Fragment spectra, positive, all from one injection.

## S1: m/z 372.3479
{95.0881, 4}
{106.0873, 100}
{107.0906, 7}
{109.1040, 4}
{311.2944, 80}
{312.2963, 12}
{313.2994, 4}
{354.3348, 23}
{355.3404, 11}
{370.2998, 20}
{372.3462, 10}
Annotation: Tentatively N,N-bis(2-hydroxyethyl)octadecanamide, CCCCCCCCCCCCCCCCCC(=O)N(CCO)CCO or a related isomer (C22H45NO3, [M+H]+). A better scan would help confirm this. Confidence 0.66. Observed at 9.8 min.
Possible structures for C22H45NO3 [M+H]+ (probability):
- N,N-bis(2-hydroxyethyl)octadecanamide, CCCCCCCCCCCCCCCCCC(=O)N(CCO)CCO, p=0.66
- none of these, p=0.34
Peak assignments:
- 372.3462 C22H46NO3+ (precursor)
- 354.3348 C22H44NO2+ loss of H2O
- 311.2944 C20H39O2+ loss of C2H7NO
- 106.0873 C4H12NO2+

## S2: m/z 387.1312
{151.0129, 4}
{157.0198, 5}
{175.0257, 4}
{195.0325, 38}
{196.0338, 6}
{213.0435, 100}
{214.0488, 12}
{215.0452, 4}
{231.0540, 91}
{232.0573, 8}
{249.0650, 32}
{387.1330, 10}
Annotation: Candidate ion formulas, none certain: C18H19N4O6+ (95% of fragment height). Observed at 4.0 min.

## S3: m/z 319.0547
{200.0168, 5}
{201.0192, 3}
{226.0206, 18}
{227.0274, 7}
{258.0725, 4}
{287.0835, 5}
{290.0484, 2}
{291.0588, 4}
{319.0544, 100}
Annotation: [M+H]+ of C18H10N2O2S; best candidate, uncertain: 2-[5-(1,3-benzoxazol-2-yl)thiophen-2-yl]-1,3-benzoxazole, c1ccc2oc(-c3ccc(-c4nc5ccccc5o4)s3)nc2c1. Confidence 0.60. Observed at 8.6 min.
Possible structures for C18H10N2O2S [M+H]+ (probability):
- 2-[5-(1,3-benzoxazol-2-yl)thiophen-2-yl]-1,3-benzoxazole, c1ccc2oc(-c3ccc(-c4nc5ccccc5o4)s3)nc2c1, p=0.60
- none of these, p=0.40
Peak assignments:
- 319.0544 C18H11N2O2S+ (precursor)
- 291.0588 C17H11N2OS+ loss of CO
- 287.0835 C18H11N2O2+ loss of S
- 227.0274 C12H7N2OS+ loss of C6H4O
- 200.0168 C11H6NOS+ loss of C7H5NO

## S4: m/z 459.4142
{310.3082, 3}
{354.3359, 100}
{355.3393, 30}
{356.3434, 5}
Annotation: Ion C26H55N2O4+, likely [M+H]+ of C26H54N2O4; structure open. Confidence 0.83. Observed at 8.3 min.
Possible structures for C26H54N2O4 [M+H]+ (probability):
- CCCCCCCCCCCCCCCCCC(=O)N(CCO)CCN(CCO)CCO (in silico), p=0.22
- none of these, p=0.78
Peak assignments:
- 354.3359 C22H44NO2+ loss of C4H11NO2

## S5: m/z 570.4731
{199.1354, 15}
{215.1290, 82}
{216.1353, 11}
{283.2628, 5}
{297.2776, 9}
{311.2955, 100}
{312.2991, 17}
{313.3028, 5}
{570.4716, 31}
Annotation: Candidate ion formulas, none certain: C33H64NO6+ (94% of fragment height). Observed at 9.6 min.

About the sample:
Study organism: Homo sapiens
Acquired on: maXis
Health: asthma
Material: child mattress dust
Title: Mattress Dust
Accession: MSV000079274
